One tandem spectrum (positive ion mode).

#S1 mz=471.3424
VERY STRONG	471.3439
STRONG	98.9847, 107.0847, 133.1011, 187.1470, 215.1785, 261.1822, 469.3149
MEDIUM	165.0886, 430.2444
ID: Ion formula probably C30H47O4+. A better scan would help confirm this. Retention 607 s.

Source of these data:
Organisms in the study include: Homo sapiens, Rattus norvegicus
Instrument: maXis
Preparation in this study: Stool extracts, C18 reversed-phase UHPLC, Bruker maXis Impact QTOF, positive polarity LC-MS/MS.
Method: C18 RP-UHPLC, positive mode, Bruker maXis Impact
Material: stool
Dataset: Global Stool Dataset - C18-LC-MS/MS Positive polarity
Tags: Stool
